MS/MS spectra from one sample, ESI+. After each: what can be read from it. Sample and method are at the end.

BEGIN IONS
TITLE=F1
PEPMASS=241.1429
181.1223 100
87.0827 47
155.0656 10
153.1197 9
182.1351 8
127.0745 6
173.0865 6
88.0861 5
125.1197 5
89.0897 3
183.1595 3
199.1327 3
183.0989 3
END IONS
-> Ion formula probably C13H21O4+. Another ion of the same compound would help confirm this. (p = 0.78). Retention time: 4.9 min.
Peaks:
  127.0745 C7H11O2+
  181.1223 C11H17O2+ (loss of C2H4O2)

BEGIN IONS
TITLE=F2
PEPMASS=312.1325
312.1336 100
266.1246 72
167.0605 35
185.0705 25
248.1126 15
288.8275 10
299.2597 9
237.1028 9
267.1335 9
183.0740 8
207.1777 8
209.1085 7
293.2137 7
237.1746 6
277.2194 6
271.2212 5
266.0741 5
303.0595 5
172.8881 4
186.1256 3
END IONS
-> Likely formula C17H17N3O3 ([M+H]+, ion C17H18N3O3+). (p = 0.87). Retention time: 5.0 min.
Peaks:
  167.0605 C11H7N2+
  183.0740 C8H11N2O3+
  185.0705 C11H9N2O+
  209.1085 C14H13N2+
  237.1028 C15H13N2O+ (loss of C2H5NO2)
  312.1336 precursor
Candidates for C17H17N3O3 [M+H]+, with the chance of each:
  CC(C)C(NC(=O)c1nccc2c1[nH]c1ccccc12)C(=O)O (in silico) 9%
  CC(C)C(NC(=O)c1cc2c(cn1)[nH]c1ccccc12)C(=O)O 5%
  not listed 86%

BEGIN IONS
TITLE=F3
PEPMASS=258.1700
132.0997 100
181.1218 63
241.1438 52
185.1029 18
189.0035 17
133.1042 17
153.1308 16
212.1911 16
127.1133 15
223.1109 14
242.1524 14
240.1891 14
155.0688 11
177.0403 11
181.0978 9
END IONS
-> The ion is C13H24NO4+. A better scan would help confirm this. Retention time: 5.0 min.

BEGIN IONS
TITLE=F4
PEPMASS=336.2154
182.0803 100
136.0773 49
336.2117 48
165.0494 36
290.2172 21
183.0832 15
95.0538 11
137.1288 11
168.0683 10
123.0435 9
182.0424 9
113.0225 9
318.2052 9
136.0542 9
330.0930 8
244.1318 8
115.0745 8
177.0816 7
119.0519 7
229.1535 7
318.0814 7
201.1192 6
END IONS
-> [M+H]+ of C19H29NO4; probably C10:0 N-Acyl Tyrosine, CCCCCCCCCC(=O)NC(Cc1ccc(O)cc1)C(=O)O or a near isomer. Class: Carboxylic acids and derivatives. (p = 0.75). Retention time: 5.0 min.
Peaks:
  113.0225 C5H5O3+
  115.0745 C6H11O2+
  123.0435 C7H7O2+
  136.0773 C8H10NO+
  182.0424 C8H8NO4+
  182.0803 C9H12NO3+
  318.2052 C19H28NO3+ (loss of H2O)
Candidates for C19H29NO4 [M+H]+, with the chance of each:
  C10:0 N-Acyl Tyrosine, CCCCCCCCCC(=O)NC(Cc1ccc(O)cc1)C(=O)O 43%
  not listed 57%

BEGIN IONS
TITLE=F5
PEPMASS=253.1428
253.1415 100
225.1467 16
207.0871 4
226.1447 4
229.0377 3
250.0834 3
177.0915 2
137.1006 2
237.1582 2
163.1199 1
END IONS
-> Likely formula C14H20O4 ([M+H]+, ion C14H21O4+). A better scan would help confirm this. (p = 0.88). Retention time: 5.0 min.
Peaks:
  177.0915 C11H13O2+ (loss of C3H8O2)
  225.1467 C13H21O3+ (loss of CO)
  253.1415 precursor

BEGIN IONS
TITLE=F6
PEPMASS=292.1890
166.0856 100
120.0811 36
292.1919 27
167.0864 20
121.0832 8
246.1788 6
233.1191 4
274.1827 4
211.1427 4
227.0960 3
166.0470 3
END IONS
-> Likely formula C17H25NO3 ([M+H]+, ion C17H26NO3+). Class: Carboxylic acids and derivatives. A better scan would help confirm this. (p = 0.92). Retention time: 5.0 min.
Peaks:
  120.0811 C8H10N+
  166.0856 C9H12NO2+
  292.1919 precursor
Candidates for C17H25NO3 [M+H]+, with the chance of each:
  Phe-C8:0, CCCCCCCC(=O)NC(Cc1ccccc1)C(=O)O 17%
  not listed 83%

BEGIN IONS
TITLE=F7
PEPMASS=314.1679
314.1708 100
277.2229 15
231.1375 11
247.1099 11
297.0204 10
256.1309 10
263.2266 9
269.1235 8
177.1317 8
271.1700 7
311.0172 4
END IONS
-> Ion formula probably C17H25NNaO3+. Another ion of the same compound would help confirm this. Retention time: 5.1 min.

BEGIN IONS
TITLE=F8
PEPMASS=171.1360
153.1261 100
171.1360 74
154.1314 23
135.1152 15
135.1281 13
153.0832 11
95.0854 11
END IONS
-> Likely formula C10H18O2 ([M+H]+, ion C10H19O2+). (p = 0.85). Retention time: 5.1 min.
Peaks:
  95.0854 C7H11+ (loss of C3H8O2)
  135.1152 C10H15+ (loss of 2 H2O)
  153.1261 C10H17O+ (loss of H2O)
  171.1360 precursor
Candidates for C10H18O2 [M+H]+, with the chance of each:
  delta-Decalactone, CCCCCC1CCCC(=O)O1 15%
  3-hexenyl butyrate, CCC=CCCOC(=O)CCC 8%
  gamma-Decalactone, CCCCCCC1CCC(=O)O1 4%
  not listed 73%

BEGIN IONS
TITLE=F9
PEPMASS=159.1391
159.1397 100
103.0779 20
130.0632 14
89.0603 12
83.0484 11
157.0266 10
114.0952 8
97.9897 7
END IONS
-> Ion formula probably C9H19O2+. A better scan would help confirm this. Retention time: 5.1 min.

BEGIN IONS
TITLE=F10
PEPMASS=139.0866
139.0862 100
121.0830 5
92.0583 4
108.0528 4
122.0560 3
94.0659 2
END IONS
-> The ion is C7H11N2O+. A better scan would help confirm this. Retention time: 5.1 min.

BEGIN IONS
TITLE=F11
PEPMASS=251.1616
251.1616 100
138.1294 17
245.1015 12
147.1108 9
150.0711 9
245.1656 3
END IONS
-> Ion formula probably C15H23O3+. A better scan would help confirm this. Retention time: 5.3 min.

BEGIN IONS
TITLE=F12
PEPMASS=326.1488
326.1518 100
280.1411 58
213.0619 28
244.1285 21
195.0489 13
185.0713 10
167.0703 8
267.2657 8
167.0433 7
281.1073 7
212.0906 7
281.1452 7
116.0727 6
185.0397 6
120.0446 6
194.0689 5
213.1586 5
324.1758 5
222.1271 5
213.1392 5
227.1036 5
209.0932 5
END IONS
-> Likely formula C18H19N3O3 ([M+H]+, ion C18H20N3O3+). A better scan would help confirm this. (p = 0.78). Retention time: 5.3 min.
Peaks:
  120.0446 C7H6NO+
  167.0433 C7H7N2O3+
  167.0703 C9H11O3+
  185.0713 C11H9N2O+
  209.0932 C10H13N2O3+
  213.1392 C14H17N2+
  222.1271 C16H16N+
  227.1036 C15H15O2+ (loss of C3H5N3O)
  280.1411 C17H18N3O+ (loss of CH2O2)
  326.1518 precursor

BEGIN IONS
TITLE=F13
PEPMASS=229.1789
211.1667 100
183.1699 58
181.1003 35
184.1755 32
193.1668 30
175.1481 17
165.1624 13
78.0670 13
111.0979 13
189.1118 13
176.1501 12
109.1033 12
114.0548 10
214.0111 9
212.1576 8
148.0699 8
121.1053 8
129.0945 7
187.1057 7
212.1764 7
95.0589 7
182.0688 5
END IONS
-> Ion formula probably C13H25O3+. Retention time: 5.3 min.

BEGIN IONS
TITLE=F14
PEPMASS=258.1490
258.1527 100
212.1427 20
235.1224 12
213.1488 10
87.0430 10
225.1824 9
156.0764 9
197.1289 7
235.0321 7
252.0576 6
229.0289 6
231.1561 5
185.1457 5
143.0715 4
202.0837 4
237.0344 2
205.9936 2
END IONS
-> Losses from the precursor: CH2O2 to 212.1427. By mass alone: 87.0430 C4H7O2+. Retention time: 5.5 min.

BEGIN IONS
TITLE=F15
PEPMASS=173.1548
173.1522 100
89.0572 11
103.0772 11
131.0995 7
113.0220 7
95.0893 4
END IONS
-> Ion formula probably C10H21O2+. Retention time: 5.5 min.

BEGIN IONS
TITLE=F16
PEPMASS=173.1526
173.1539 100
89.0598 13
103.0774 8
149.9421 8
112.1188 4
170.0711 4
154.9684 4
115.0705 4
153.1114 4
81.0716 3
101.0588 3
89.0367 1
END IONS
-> Likely formula C10H20O2 ([M+H]+, ion C10H21O2+). Retention time: 5.5 min.

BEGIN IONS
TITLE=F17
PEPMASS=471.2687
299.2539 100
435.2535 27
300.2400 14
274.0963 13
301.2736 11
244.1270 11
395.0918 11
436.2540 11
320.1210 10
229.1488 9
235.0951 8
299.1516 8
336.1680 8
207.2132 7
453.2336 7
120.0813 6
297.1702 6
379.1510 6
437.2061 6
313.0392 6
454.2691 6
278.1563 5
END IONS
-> Ion formula probably C21H44O9P+. A better scan would help confirm this. Retention time: 5.6 min.

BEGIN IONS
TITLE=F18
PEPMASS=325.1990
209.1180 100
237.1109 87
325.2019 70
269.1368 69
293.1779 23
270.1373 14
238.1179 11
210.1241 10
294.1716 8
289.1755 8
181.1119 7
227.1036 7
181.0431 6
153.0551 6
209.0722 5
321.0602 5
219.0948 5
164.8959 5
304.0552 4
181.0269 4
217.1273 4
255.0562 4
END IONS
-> Likely formula C18H28O5 ([M+H]+, ion C18H29O5+). A better scan would help confirm this. (p = 0.77). Retention time: 5.6 min.
Peaks:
  153.0551 C8H9O3+
  209.1180 C12H17O3+
  237.1109 C13H17O4+ (loss of C5H12O)
  269.1368 C14H21O5+ (loss of C4H8)
  325.2019 precursor

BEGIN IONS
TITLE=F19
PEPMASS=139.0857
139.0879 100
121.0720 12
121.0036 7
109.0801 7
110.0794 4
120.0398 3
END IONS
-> Ion formula probably C7H11N2O+. Retention time: 5.7 min.

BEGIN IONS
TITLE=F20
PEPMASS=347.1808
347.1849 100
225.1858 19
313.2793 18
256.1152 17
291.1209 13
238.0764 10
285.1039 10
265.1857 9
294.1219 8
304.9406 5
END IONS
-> Ion formula probably C18H28NaO5+. Another ion of the same compound would help confirm this. Retention time: 5.7 min.

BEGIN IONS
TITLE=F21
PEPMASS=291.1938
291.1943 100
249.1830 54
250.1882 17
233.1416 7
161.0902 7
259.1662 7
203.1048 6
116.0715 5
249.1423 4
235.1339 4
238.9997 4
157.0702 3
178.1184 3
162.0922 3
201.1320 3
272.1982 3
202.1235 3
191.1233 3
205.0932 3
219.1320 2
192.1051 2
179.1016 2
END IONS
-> Ion formula probably C18H27O3+. (p = 0.89). Retention time: 5.7 min.
Peaks:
  203.1048 C13H15O2+ (loss of C5H12O)
  235.1339 C14H19O3+ (loss of C4H8)
  249.1830 C16H25O2+ (loss of C2H2O)
  259.1662 C17H23O2+ (loss of CH4O)
  291.1943 precursor
Candidates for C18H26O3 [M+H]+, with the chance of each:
  Octinoxate, CCCCC(CC)COC(=O)C=Cc1ccc(OC)cc1 11%
  COc1cc(C)c(OC(C)=O)c2c1C(C)CCC2C(C)C 6%
  not listed 83%

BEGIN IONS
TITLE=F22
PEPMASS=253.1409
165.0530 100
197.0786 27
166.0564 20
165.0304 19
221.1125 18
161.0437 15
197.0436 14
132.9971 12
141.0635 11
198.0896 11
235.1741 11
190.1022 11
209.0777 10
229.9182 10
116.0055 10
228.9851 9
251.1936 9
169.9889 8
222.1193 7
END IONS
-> Likely formula C14H20O4 ([M+H]+, ion C14H21O4+). A better scan would help confirm this. (p = 0.86). Retention time: 5.7 min.
Peaks:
  165.0530 C9H9O3+ (loss of C5H12O)
  197.0786 C10H13O4+ (loss of C4H8)

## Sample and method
Source: Staphylococcus pettenkoferi
Acquired on: maXis
Sample: extract: methanol; material: bacterial culture supernatant extract; setting: healthy human skin isolate; medium: Tryptic Soy Broth
Dataset: Staphylococcus healthy skin isolates
